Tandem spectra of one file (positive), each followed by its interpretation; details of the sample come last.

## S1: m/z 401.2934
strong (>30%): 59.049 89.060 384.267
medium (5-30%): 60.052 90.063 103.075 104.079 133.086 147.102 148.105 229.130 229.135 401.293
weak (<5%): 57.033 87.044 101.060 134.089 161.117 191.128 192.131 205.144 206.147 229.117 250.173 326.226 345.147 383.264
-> Ion formula probably C18H42NO8+. What was isolated is the M+1 isotope of that ion. Collision energy 30.

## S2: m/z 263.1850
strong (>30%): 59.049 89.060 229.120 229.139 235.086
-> Ion formula probably C13H27O5+. Collision energy 30.

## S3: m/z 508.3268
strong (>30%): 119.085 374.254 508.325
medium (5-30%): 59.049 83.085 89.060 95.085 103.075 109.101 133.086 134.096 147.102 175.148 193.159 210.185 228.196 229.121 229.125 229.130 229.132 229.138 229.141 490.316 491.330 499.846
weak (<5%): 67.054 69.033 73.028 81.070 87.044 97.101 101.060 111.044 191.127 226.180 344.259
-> Ion formula probably C28H46NO7+. Collision energy 30.
Peak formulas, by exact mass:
- 508.325: precursor
- 490.316: C28H44NO6+ loss of H2O
- 374.254: C19H36NO6+
- 344.259: C22H34NO2+
- 228.196: C13H26NO2+
- 226.180: C13H24NO2+
- 210.185: C13H24NO+
- 193.159: C13H21O+
- 191.127: C9H19O4+
- 175.148: C13H19+
- 147.102: C7H15O3+
- 134.096: C9H12N+
- 119.085: C9H11+
- 111.044: C6H7O2+
- 109.101: C8H13+
- 103.075: C5H11O2+
- 101.060: C5H9O2+
- 95.085: C7H11+
- 87.044: C4H7O2+
- 83.085: C6H11+
- 81.070: C6H9+
- 69.033: C4H5O+
- 67.054: C5H7+
- 59.049: C3H7O+

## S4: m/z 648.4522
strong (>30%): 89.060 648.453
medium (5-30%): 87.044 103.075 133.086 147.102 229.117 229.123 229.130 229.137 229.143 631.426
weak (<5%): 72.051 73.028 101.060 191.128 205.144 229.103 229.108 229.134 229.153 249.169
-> Ion formula probably C30H66NO13+. Collision energy 30.
Peak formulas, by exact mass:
- 648.453: precursor
- 631.426: C30H63O13+ loss of NH3
- 249.169: C12H25O5+
- 205.144: C10H21O4+
- 191.128: C9H19O4+
- 147.102: C7H15O3+
- 133.086: C6H13O3+
- 103.075: C5H11O2+
- 101.060: C5H9O2+
- 89.060: C4H9O2+
- 87.044: C4H7O2+
- 73.028: C3H5O2+

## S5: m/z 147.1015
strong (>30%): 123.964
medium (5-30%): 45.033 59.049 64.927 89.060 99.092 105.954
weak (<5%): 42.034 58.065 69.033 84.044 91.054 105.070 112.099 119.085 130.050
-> Likely formula C7H14O3 ([M+H]+, ion C7H15O3+). Collision energy 30.

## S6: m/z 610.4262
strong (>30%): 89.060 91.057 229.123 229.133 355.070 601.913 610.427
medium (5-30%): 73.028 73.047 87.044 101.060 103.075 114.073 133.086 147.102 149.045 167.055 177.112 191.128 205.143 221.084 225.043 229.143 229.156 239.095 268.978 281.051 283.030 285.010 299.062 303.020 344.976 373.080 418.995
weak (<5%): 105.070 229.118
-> Fragments with one fitting formula: 147.102 C7H15O3+, 133.086 C6H13O3+, 105.070 C8H9+, 103.075 C5H11O2+, 101.060 C5H9O2+, 89.060 C4H9O2+, 87.044 C4H7O2+, 73.028 C3H5O2+. Often a marker: 133.086 (polyethylene glycol unit), 89.060 (polyethylene glycol unit); isomers are possible. Collision energy 30.

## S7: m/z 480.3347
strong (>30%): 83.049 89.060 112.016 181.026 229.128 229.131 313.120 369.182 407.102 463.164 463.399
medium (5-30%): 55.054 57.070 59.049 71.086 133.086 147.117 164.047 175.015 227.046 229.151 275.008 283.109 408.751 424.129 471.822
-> Fragments with one fitting formula: 147.117 C11H15+, 133.086 C6H13O3+, 89.060 C4H9O2+, 83.049 C5H7O+, 71.086 C5H11+, 59.049 C3H7O+, 57.070 C4H9+, 55.054 C4H7+. Often a marker: 133.086 (polyethylene glycol unit), 89.060 (polyethylene glycol unit); isomers are possible. Collision energy 30.

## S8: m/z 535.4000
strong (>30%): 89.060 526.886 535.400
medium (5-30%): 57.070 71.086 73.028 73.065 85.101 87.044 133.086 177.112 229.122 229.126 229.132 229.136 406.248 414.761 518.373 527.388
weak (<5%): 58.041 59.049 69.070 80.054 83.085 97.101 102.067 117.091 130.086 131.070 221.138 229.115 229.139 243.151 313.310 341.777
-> Fragments with one fitting formula: 133.086 C6H13O3+, 89.060 C4H9O2+, 87.044 C4H7O2+, 85.101 C6H13+, 73.065 C4H9O+, 73.028 C3H5O2+, 71.086 C5H11+, 57.070 C4H9+. Often a marker: 133.086 (polyethylene glycol unit), 89.060 (polyethylene glycol unit); isomers are possible. Collision energy 30.

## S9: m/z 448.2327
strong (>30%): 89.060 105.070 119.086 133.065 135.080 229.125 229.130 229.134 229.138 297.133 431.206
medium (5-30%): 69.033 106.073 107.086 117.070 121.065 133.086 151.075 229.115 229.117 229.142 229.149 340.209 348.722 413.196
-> Ion formula probably C24H34NO7+. This ion alone may not settle the call. Collision energy 30.
Peak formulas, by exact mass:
- 431.206: C24H31O7+ loss of NH3
- 413.196: C24H29O6+ loss of H2O + NH3
- 297.133: C15H21O6+
- 151.075: C9H11O2+
- 135.080: C9H11O+
- 133.065: C9H9O+
- 121.065: C8H9O+
- 119.086: C9H11+
- 117.070: C9H9+
- 107.086: C8H11+
- 105.070: C8H9+
- 69.033: C4H5O+

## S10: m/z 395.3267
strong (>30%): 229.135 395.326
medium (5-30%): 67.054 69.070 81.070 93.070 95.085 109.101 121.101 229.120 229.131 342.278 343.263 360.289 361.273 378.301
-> Ion formula probably C23H43N2O3+. Collision energy 30.
Peak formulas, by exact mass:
- 395.326: precursor
- 378.301: C23H40NO3+ loss of NH3
- 360.289: C23H38NO2+ loss of H2O + NH3
- 342.278: C23H36NO+ loss of 2 H2O + NH3
- 121.101: C9H13+
- 109.101: C8H13+
- 95.085: C7H11+
- 93.070: C7H9+
- 81.070: C6H9+
- 69.070: C5H9+
- 67.054: C5H7+

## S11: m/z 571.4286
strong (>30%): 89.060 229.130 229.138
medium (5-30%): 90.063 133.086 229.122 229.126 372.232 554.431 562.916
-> Fragments with one fitting formula: 133.086 C6H13O3+, 89.060 C4H9O2+. Often a marker: 133.086 (polyethylene glycol unit), 89.060 (polyethylene glycol unit); isomers are possible. Collision energy 30.

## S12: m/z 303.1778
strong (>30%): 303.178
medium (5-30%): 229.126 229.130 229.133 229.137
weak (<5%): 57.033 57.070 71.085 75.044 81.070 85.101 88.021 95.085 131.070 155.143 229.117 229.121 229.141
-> Fragments with one fitting formula: 95.085 C7H11+, 85.101 C6H13+, 81.070 C6H9+, 75.044 C3H7O2+, 71.085 C5H11+, 57.070 C4H9+, 57.033 C3H5O+. Collision energy 30.

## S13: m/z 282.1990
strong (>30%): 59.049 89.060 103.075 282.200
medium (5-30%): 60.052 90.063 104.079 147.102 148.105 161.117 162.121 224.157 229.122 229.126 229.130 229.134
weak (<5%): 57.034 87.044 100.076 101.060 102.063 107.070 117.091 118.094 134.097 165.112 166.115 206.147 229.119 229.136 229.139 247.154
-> Fragments with one fitting formula: 59.049 C3H7O+. Collision energy 30.

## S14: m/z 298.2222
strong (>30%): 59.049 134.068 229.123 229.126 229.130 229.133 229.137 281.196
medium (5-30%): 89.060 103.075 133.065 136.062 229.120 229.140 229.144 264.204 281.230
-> Ion formula probably C13H32NO6+. The call may need more than this one scan. Much of the strong signal is not assigned to this ion. Collision energy 30.

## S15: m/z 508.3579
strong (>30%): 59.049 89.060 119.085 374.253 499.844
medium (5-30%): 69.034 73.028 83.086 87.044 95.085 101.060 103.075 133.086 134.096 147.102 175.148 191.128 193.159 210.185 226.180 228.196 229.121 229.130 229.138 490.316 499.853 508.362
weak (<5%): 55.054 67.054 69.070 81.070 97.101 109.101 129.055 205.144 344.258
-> Fragments with one fitting formula: 147.102 C7H15O3+, 134.096 C9H12N+, 133.086 C6H13O3+, 119.085 C9H11+, 103.075 C5H11O2+, 101.060 C5H9O2+, 95.085 C7H11+, 89.060 C4H9O2+, 87.044 C4H7O2+, 83.086 C6H11+, 73.028 C3H5O2+, 69.034 C4H5O+, 59.049 C3H7O+. Often a marker: 133.086 (polyethylene glycol unit), 89.060 (polyethylene glycol unit); isomers are possible. Formula candidates: C24H50N3O8+ 0.10. Collision energy 30.

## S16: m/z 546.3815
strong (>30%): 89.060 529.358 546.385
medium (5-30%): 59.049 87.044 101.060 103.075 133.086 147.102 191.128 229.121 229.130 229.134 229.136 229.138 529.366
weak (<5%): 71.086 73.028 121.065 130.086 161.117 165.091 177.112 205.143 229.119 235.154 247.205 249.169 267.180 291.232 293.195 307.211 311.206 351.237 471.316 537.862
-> Fragments with one fitting formula: 147.102 C7H15O3+, 133.086 C6H13O3+, 103.075 C5H11O2+, 101.060 C5H9O2+, 89.060 C4H9O2+, 87.044 C4H7O2+, 73.028 C3H5O2+, 59.049 C3H7O+. Often a marker: 133.086 (polyethylene glycol unit), 89.060 (polyethylene glycol unit); isomers are possible. Collision energy 30.
